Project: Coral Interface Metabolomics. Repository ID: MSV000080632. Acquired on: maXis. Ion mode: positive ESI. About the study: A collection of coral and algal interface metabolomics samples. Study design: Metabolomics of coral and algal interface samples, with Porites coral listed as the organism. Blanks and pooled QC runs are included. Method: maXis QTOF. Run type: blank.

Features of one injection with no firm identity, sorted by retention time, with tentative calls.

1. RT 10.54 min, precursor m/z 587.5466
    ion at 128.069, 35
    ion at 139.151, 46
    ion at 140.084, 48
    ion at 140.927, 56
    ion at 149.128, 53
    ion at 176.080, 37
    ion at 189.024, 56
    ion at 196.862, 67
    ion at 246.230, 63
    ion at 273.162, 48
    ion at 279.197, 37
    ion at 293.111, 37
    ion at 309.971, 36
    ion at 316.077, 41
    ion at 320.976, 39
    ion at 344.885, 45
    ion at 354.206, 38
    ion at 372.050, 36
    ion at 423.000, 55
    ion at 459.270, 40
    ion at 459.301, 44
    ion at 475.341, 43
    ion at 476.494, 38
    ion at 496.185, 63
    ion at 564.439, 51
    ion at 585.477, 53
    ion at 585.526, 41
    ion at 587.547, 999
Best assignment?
Best ion formula, uncertain: C36H72N2NaO2+. This ion alone may not settle the call.

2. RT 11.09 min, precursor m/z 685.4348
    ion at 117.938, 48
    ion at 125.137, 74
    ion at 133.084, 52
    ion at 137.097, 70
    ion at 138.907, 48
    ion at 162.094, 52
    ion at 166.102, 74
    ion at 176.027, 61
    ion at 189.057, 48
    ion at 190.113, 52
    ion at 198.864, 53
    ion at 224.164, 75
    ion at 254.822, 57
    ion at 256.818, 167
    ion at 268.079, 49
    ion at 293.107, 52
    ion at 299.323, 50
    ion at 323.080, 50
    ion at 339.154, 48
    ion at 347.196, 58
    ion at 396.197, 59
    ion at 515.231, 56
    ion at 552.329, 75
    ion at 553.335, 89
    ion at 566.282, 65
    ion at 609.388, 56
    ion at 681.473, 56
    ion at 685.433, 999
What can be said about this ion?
The ion is C42H63NaO4P+. This ion alone may not settle the call.

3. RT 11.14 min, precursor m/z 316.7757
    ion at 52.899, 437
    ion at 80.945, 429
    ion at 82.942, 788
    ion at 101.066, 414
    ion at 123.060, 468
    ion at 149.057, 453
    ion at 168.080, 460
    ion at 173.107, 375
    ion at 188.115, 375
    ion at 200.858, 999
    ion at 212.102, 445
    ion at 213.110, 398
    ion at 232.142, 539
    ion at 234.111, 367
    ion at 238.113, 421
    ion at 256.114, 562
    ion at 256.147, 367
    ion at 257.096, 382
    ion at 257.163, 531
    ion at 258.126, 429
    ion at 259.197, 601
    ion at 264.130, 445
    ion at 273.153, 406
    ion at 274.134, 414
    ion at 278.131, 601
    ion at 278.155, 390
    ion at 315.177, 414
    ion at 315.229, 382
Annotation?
No annotation.

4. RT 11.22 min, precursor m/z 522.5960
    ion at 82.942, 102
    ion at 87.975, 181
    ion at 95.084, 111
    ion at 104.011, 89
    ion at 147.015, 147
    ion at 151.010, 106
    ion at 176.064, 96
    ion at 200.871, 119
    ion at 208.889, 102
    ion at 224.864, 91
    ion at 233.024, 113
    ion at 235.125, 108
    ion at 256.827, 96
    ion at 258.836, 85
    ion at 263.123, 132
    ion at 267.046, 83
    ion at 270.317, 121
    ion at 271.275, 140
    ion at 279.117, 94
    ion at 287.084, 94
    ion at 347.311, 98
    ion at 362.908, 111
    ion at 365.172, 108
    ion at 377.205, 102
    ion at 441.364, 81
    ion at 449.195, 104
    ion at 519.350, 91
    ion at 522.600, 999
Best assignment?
Best ion formula, uncertain: C36H76N+. Much of the strong signal is not assigned to this ion.

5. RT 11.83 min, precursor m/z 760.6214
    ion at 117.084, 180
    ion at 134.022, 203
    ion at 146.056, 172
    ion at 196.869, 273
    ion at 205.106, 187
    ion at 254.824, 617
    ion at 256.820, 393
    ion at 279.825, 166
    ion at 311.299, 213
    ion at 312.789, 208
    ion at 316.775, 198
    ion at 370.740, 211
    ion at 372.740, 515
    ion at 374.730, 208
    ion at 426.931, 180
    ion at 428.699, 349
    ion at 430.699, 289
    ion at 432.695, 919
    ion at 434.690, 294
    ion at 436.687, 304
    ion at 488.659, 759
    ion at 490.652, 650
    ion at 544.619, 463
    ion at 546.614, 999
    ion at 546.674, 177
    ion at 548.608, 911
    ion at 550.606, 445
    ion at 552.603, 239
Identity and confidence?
Best ion formula, uncertain: C43H87NO7P+. Much of the strong signal is not assigned to this ion.

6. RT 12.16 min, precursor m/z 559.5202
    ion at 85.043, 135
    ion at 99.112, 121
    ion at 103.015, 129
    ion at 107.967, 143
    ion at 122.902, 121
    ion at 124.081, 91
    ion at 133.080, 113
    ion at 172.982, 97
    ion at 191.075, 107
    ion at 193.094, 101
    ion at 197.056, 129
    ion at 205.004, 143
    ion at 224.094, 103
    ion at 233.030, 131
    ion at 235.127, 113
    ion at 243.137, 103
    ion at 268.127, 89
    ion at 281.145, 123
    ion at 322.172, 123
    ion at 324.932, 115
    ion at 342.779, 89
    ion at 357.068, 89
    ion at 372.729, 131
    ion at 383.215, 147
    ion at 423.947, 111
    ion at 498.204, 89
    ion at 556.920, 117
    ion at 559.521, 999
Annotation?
Best ion formula, uncertain: C34H68N2NaO2+. This ion alone may not settle the call.

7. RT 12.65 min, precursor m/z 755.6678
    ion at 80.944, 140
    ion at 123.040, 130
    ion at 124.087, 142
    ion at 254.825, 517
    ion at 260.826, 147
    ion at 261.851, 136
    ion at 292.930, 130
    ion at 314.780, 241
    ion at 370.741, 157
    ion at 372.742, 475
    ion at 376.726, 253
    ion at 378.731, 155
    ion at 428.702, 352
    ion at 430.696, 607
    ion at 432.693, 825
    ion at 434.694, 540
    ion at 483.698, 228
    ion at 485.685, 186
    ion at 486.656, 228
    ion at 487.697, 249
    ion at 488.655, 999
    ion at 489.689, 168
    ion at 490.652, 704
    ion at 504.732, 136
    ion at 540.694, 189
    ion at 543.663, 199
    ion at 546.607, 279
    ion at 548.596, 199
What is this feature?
Unassigned.

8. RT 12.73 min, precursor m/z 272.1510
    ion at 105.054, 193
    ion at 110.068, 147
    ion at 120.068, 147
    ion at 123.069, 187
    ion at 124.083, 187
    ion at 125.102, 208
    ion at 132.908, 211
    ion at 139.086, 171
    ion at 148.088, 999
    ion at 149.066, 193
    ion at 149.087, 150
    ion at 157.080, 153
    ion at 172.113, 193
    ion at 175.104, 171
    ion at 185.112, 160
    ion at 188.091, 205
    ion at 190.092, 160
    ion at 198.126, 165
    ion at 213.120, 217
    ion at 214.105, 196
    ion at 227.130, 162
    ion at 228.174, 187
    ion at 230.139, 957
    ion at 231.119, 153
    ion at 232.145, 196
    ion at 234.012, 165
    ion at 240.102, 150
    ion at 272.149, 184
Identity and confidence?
Mass differences fit CH3NO to 227.130.
